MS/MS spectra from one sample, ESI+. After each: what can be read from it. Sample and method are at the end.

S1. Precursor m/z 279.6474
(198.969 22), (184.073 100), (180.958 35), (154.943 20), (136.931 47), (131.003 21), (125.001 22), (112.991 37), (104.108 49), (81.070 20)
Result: No annotation. tR 403 s.

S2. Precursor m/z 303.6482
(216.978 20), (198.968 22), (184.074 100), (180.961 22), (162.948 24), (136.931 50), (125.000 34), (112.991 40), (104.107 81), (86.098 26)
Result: No annotation. tR 404 s.

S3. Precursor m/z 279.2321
(173.132 15), (135.117 16) C10H15+ (C8H16O2 lost), (131.087 15), (121.100 14) C9H13+ (C9H18O2 lost), (109.102 34) C8H13+ (C10H18O2 lost), (95.086 100) C7H11+ (C11H20O2 lost), (93.070 22) C7H9+ (C11H22O2 lost), (81.071 94) C6H9+ (C12H22O2 lost), (79.056 25), (67.056 39)
Result: Ion formula probably C18H31O2+. This spectrum alone may not be enough to confirm it. tR 419 s.

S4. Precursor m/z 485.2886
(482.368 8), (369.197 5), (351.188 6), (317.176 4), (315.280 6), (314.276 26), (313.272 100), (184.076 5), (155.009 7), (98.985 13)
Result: Ion formula probably C22H46O9P+. This scan alone may not settle the call. tR 433 s.

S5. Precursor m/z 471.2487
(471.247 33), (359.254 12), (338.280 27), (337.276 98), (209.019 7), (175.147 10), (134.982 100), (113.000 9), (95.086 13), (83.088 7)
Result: Tentatively CCCCCC=CCC=CCCCCCCCC(=O)OCC(O)COP(=O)(O)OC or a related isomer (C22H41O7P, [M+Na]+). tR 438 s.

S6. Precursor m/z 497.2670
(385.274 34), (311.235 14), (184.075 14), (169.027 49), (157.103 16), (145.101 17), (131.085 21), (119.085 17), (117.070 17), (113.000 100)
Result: Fragments with one fitting formula: 145.101 C11H13+, 117.070 C9H9+. tR 439 s.

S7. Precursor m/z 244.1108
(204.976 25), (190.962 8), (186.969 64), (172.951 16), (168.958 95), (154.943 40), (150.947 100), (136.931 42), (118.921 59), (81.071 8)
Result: Unknown. tR 442 s.

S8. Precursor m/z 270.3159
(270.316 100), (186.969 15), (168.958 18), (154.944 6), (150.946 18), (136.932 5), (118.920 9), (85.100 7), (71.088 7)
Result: Ion formula probably C18H40N+. tR 465 s.

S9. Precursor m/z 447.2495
(447.250 100), (353.268 12), (337.276 38), (314.281 9), (313.274 36) C19H37O3+ (CH4NaO4P lost), (187.038 7), (169.026 22), (134.982 18) CH5NaO4P+, (113.000 28), (109.102 8) C8H13+
Result: Ion formula probably C20H41NaO7P+. tR 465 s.

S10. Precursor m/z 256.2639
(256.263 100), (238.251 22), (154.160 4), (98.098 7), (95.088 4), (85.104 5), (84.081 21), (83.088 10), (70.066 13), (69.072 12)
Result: The ion is C16H34NO+. This scan alone may not settle the call. tR 543 s.

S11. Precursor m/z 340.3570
(340.357 100) C22H46NO+ (precursor), (89.079 2), (88.076 11) C4H10NO+
Result: Ion formula probably C22H46NO+. tR 586 s.

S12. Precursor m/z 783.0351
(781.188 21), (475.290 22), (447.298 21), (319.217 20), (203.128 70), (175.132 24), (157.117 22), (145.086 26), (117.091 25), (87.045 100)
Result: Fragments with one fitting formula: 145.086 C7H13O3+, 117.091 C6H13O2+, 87.045 C4H7O2+. tR 616 s.

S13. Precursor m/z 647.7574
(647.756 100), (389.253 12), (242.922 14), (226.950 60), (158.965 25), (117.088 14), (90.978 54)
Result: Likely inorganic or metal-containing ion. tR 684 s.

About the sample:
Source: Mus musculus
MS platform: maXis
Preparation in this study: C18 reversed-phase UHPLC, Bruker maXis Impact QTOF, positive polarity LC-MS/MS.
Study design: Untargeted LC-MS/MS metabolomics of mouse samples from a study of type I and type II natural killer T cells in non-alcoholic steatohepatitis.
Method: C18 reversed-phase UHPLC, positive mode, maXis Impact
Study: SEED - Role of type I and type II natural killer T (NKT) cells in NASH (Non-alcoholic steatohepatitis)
